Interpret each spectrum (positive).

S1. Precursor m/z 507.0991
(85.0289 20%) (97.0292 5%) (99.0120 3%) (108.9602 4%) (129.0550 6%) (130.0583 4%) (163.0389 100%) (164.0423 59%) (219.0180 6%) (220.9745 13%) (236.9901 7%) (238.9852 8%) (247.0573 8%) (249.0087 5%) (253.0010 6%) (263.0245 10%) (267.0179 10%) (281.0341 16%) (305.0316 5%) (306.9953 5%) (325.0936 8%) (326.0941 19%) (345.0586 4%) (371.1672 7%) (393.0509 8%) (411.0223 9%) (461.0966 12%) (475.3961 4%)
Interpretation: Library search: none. No formula scored well. Low-mass fragments fit 129.0550 C6H9O3+, 85.0289 C4H5O2+. It comes off at 2.6 min.

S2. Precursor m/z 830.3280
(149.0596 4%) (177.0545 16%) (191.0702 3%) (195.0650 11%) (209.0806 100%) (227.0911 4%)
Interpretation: Ion C34H56NO22+, likely [2M+NH4]+ of C17H26O11; structure open. Another ion of the same compound would help confirm this. Confidence 0.89. It comes off at 2.8 min.
Peak assignments: 209.0806: C11H13O4+ | 195.0650: C10H11O4+ | 177.0545: C10H9O3+ | 149.0596: C9H9O2+

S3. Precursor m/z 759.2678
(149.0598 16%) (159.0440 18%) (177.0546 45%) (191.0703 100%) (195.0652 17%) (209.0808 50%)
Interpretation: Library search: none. Candidate ion formulas, none certain: C38H47O14S+ (score 0.59, explains 100%); C34H47O19+ (score 0.14, explains 97%). The first would be C38H46O14S as [M+H]+. Under C38H47O14S+: main product ions: 209.0808 C11H13O4+, 195.0652 C10H11O4+, 191.0703 C11H11O3+, 177.0546 C10H9O3+, 159.0440 C10H7O2+, 149.0598 C9H9O2+. It comes off at 2.9 min.

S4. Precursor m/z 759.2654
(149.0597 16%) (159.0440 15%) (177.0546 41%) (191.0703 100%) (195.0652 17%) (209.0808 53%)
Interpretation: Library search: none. Candidate ion formulas, none certain: C41H43O14+ (score 0.63, explains 97%); C29H47N2O21+ (score 0.17, explains 97%). The first would be C41H42O14 as [M+H]+. Under C41H43O14+: assigned ions: 209.0808 C11H13O4+, 195.0652 C10H11O4+, 191.0703 C11H11O3+, 177.0546 C10H9O3+, 159.0440 C10H7O2+, 149.0597 C9H9O2+. It comes off at 2.9 min.

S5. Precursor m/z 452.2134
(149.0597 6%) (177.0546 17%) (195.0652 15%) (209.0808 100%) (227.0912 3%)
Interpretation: Tentatively 7-O-Ethylmorroniside, CCOC1CC2C(C(=O)OC)=COC(OC3OC(CO)C(O)C(O)C3O)C2C(C)O1 or a related isomer (C19H30O11, [M+NH4]+). Confidence 0.51. It comes off at 2.9 min.
Ranked candidates for C19H30O11 [M+NH4]+: 7-O-Ethylmorroniside, CCOC1CC2C(C(=O)OC)=COC(OC3OC(CO)C(O)C(O)C3O)C2C(C)O1 0.36 | Secologanin dimethyl acetal, C=CC1C(OC2OC(CO)C(O)C(O)C2O)OC=C(C(=O)OC)C1CC(OC)OC 0.04 | CCOC1CC(C)(O)C2C(OC3OC(CO)C(O)C(O)C3O)OC=C(C(=O)OC)C12 (in silico) 0.04 | CCOC1(C)CC(O)C2C(C(=O)OC)=COC(OC3OC(CO)C(O)C(O)C3O)C21 (in silico) 0.03 | something else 0.53
Peak assignments: 209.0808: C11H13O4+ | 195.0652: C10H11O4+ | 177.0546: C10H9O3+ | 149.0597: C9H9O2+

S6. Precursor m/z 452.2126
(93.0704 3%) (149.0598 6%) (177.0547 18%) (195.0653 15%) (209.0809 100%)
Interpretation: Tentatively 7-O-Ethylmorroniside, CCOC1CC2C(C(=O)OC)=COC(OC3OC(CO)C(O)C(O)C3O)C2C(C)O1 or a related isomer (C19H30O11, [M+NH4]+). Confidence 0.51. It comes off at 3.0 min.
Ranked candidates for C19H30O11 [M+NH4]+: 7-O-Ethylmorroniside, CCOC1CC2C(C(=O)OC)=COC(OC3OC(CO)C(O)C(O)C3O)C2C(C)O1 0.36 | Secologanin dimethyl acetal, C=CC1C(OC2OC(CO)C(O)C(O)C2O)OC=C(C(=O)OC)C1CC(OC)OC 0.04 | CCOC1CC(C)(O)C2C(OC3OC(CO)C(O)C(O)C3O)OC=C(C(=O)OC)C12 (in silico) 0.04 | CCOC1(C)CC(O)C2C(C(=O)OC)=COC(OC3OC(CO)C(O)C(O)C3O)C21 (in silico) 0.03 | something else 0.53
Peak assignments: 209.0809: C11H13O4+ | 195.0653: C10H11O4+ | 177.0547: C10H9O3+ | 149.0598: C9H9O2+

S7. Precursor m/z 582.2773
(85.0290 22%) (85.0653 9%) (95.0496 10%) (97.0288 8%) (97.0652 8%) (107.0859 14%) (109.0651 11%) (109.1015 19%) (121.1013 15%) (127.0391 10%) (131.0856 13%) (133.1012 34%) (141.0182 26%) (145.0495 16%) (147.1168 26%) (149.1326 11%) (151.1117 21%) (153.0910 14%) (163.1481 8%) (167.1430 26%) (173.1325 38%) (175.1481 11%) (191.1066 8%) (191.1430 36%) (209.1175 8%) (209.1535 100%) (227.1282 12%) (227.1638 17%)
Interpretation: Ion C25H44NO14+, likely [M+NH4]+ of C25H40O14; structure open. Confidence 0.85. It comes off at 3.0 min.
Peak assignments: 227.1638: C13H23O3+ | 227.1282: C12H19O4+ | 209.1535: C13H21O2+ | 209.1175: C12H17O3+ | 191.1430: C13H19O+ | 191.1066: C12H15O2+ | 175.1481: C13H19+ | 173.1325: C13H17+ | 167.1430: C11H19O+ | 163.1481: C12H19+ | 153.0910: C9H13O2+ | 151.1117: C10H15O+ | 149.1326: C11H17+ | 147.1168: C11H15+ | 145.0495: C6H9O4+ | 141.0182: C6H5O4+ | 133.1012: C10H13+ | 131.0856: C10H11+ | 127.0391: C6H7O3+ | 121.1013: C9H13+ | 109.1015: C8H13+ | 109.0651: C7H9O+ | 107.0859: C8H11+ | 97.0652: C6H9O+ | 97.0288: C5H5O2+ | 95.0496: C6H7O+ | 85.0653: C5H9O+ | 85.0290: C4H5O2+

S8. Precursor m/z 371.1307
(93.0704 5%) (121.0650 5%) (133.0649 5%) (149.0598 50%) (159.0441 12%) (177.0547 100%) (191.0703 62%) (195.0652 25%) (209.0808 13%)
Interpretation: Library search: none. Candidate ion formulas, none certain: C15H24NaO9+ (score 0.39, explains 98%). Low-mass fragments fit 93.0704 C7H9+. It comes off at 3.1 min.

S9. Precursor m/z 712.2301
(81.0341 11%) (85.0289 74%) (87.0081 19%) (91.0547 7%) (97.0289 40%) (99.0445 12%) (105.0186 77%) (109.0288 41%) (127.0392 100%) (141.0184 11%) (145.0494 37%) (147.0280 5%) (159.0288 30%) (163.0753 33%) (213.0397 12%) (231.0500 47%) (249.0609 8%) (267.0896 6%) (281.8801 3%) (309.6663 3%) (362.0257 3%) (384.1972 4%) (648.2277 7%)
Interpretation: Ion C28H42NO20+, likely [M+NH4]+ of C28H38O20; structure open. Confidence 0.88. It comes off at 3.2 min.
Peak assignments: 249.0609: C9H13O8+ | 231.0500: C9H11O7+ | 213.0397: C9H9O6+ | 163.0753: C10H11O2+ | 159.0288: C6H7O5+ | 145.0494: C6H9O4+ | 141.0184: C6H5O4+ | 127.0392: C6H7O3+ | 109.0288: C6H5O2+ | 105.0186: C3H5O4+ | 99.0445: C5H7O2+ | 97.0289: C5H5O2+ | 91.0547: C7H7+ | 87.0081: C3H3O3+ | 85.0289: C4H5O2+ | 81.0341: C5H5O+

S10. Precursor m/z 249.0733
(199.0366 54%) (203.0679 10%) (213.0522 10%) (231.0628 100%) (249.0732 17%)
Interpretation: [M+Na]+ of C11H14O5; best candidate, uncertain: Genipin, COC(=O)C1=COC(O)C2C(CO)=CCC12. Class: Prenol lipids. Confidence 0.58. It comes off at 3.3 min.
Ranked candidates for C11H14O5 [M+Na]+: Genipin, COC(=O)C1=COC(O)C2C(CO)=CCC12 0.58 | COC(=O)C1=C2CCC(C)=C2C(O)OC1O 0.07 | something else 0.35
Peak assignments: 249.0732: C11H14NaO5+ (precursor) | 231.0628: C11H12NaO4+ loss of H2O | 203.0679: C10H12NaO3+ loss of CH2O2

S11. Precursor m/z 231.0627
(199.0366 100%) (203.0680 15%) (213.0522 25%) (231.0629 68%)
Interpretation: Best ion formula, uncertain: C11H12NaO4+. Confidence 0.67. It comes off at 3.3 min.
Peak assignments: 231.0629: C11H12NaO4+ (precursor) | 213.0522: C11H10NaO3+ loss of H2O | 203.0680: C10H12NaO3+ loss of CO | 199.0366: C10H8NaO3+ loss of CH4O

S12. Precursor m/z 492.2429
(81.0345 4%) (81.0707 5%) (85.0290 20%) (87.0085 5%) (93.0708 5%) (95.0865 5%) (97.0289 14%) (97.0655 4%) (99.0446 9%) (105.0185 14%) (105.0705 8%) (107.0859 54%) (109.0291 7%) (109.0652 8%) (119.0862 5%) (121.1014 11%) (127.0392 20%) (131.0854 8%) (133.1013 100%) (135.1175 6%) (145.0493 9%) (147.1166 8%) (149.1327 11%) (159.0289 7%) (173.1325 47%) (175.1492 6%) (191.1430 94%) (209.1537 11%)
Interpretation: Ion C22H38NO11+, likely [M+NH4]+ of C22H34O11; structure open. A better scan would help confirm this. Confidence 0.84. It comes off at 3.3 min.
Peak assignments: 209.1537: C13H21O2+ | 191.1430: C13H19O+ | 175.1492: C13H19+ | 173.1325: C13H17+ | 159.0289: C6H7O5+ | 149.1327: C11H17+ | 147.1166: C11H15+ | 145.0493: C6H9O4+ | 135.1175: C10H15+ | 133.1013: C10H13+ | 131.0854: C10H11+ | 127.0392: C6H7O3+ | 121.1014: C9H13+ | 119.0862: C9H11+ | 109.0652: C7H9O+ | 109.0291: C6H5O2+ | 107.0859: C8H11+ | 105.0705: C8H9+ | 105.0185: C3H5O4+ | 99.0446: C5H7O2+ | 97.0655: C6H9O+ | 97.0289: C5H5O2+ | 95.0865: C7H11+ | 93.0708: C7H9+ | 87.0085: C3H3O3+ | 85.0290: C4H5O2+ | 81.0707: C6H9+ | 81.0345: C5H5O+

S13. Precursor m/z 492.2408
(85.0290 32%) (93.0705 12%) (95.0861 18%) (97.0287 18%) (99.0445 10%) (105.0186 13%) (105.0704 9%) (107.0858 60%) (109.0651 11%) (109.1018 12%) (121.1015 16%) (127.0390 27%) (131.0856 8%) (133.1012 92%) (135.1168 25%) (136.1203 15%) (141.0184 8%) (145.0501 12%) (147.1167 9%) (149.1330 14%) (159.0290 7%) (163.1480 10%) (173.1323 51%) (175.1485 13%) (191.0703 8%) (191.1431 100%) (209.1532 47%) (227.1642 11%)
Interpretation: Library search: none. Candidate ion formulas, none certain: C26H38NO6S+ (score 0.51, explains 89%). Under C26H38NO6S+: peaks explained: 227.1642 C13H23O3+, 209.1532 C13H21O2+, 191.1431 C13H19O+, 191.0703 C11H11O3+, 175.1485 C13H19+, 173.1323 C13H17+, 163.1480 C12H19+, 159.0290 C6H7O5+, 149.1330 C11H17+, 147.1167 C11H15+, 145.0501 C6H9O4+, 141.0184 C6H5O4+, 135.1168 C10H15+, 133.1012 C10H13+, 131.0856 C10H11+, 127.0390 C6H7O3+, 121.1015 C9H13+, 109.1018 C8H13+, 109.0651 C7H9O+, 107.0858 C8H11+, 105.0704 C8H9+, 105.0186 C3H5O4+, 99.0445 C5H7O2+, 97.0287 C5H5O2+, 95.0861 C7H11+, 93.0705 C7H9+, 85.0290 C4H5O2+. It comes off at 3.3 min.

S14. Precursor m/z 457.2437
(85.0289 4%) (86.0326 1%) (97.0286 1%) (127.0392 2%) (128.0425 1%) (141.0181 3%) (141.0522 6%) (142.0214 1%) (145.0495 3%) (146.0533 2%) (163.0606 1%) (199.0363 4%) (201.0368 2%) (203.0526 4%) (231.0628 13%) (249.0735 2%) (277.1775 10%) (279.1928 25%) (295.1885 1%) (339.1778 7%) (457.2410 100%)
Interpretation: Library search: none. No formula scored well. Low-mass fragments fit 127.0392 C6H7O3+, 97.0286 C5H5O2+, 85.0289 C4H5O2+. It comes off at 3.3 min.

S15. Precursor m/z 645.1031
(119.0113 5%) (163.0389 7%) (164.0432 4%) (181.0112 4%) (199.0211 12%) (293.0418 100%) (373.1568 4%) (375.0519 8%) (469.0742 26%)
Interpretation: Tentatively O=C(O)C1OC(Oc2cc3oc(-c4ccccc4)cc(=O)c3c(O)c2OC2OC(C(=O)O)C(O)C(O)C2O)C(O)C(O)C1O or a related isomer (C27H26O17, [M+Na]+). Confidence 0.50. It comes off at 3.3 min.
Peak assignments: 469.0742: C21H18NaO11+ loss of C6H8O6 | 375.0519: C21H11O7+ | 293.0418: C15H10NaO5+ | 199.0211: C6H8NaO6+ | 163.0389: C9H7O3+ | 119.0113: C5H4NaO2+

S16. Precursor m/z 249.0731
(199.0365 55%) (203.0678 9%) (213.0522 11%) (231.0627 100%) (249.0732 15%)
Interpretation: [M+Na]+ of C11H14O5; best candidate, uncertain: Genipin, COC(=O)C1=COC(O)C2C(CO)=CCC12. Class: Prenol lipids. Confidence 0.58. It comes off at 3.4 min.
Ranked candidates for C11H14O5 [M+Na]+: Genipin, COC(=O)C1=COC(O)C2C(CO)=CCC12 0.58 | COC(=O)C1=C2CCC(C)=C2C(O)OC1O 0.07 | something else 0.35
Peak assignments: 249.0732: C11H14NaO5+ (precursor) | 231.0627: C11H12NaO4+ loss of H2O | 203.0678: C10H12NaO3+ loss of CH2O2

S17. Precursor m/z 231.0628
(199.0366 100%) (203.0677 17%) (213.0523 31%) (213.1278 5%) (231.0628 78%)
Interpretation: Best ion formula, uncertain: C11H12NaO4+. Confidence 0.67. It comes off at 3.4 min.
Peak assignments: 231.0628: C11H12NaO4+ (precursor) | 213.0523: C11H10NaO3+ loss of H2O | 203.0677: C10H12NaO3+ loss of CO | 199.0366: C10H8NaO3+ loss of CH4O

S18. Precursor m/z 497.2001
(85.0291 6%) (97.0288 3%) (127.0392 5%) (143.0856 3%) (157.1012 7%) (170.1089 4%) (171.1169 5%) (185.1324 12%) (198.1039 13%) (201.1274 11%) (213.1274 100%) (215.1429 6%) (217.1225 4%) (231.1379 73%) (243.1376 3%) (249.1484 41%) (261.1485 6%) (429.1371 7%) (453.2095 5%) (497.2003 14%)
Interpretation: Ion C22H34NaO11+, likely [M+Na]+ of C22H34O11; structure open. Another ion of the same compound would help confirm this. Confidence 0.89. It comes off at 3.4 min.
Peak assignments: 497.2003: C22H34NaO11+ (precursor) | 453.2095: C21H34NaO9+ loss of CO2 | 429.1371: C17H26NaO11+ loss of C5H8 | 261.1485: C16H21O3+ | 249.1484: C15H21O3+ | 231.1379: C15H19O2+ | 215.1429: C15H19O+ | 213.1274: C15H17O+ | 201.1274: C14H17O+ | 198.1039: C14H14O+• | 185.1324: C14H17+ | 171.1169: C13H15+ | 157.1012: C12H13+ | 127.0392: C6H7O3+ | 85.0291: C4H5O2+

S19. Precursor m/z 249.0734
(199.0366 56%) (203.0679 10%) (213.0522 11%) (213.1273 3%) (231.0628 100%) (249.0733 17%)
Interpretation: [M+Na]+ of C11H14O5; best candidate, uncertain: Genipin, COC(=O)C1=COC(O)C2C(CO)=CCC12. Confidence 0.58. It comes off at 3.5 min.
Ranked candidates for C11H14O5 [M+Na]+: Genipin, COC(=O)C1=COC(O)C2C(CO)=CCC12 0.58 | COC(=O)C1=C2CCC(C)=C2C(O)OC1O 0.07 | something else 0.35
Peak assignments: 249.0733: C11H14NaO5+ (precursor) | 231.0628: C11H12NaO4+ loss of H2O | 203.0679: C10H12NaO3+ loss of CH2O2

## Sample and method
Sample origin: Stachytarpheta cayennensis
Acquired on: Q Exactive
Latitude and longitude as deposited: 21.62 N, 158.02 W
Extract: methanol-water (4:1)
Method: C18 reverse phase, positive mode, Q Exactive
Material: plant
Dataset: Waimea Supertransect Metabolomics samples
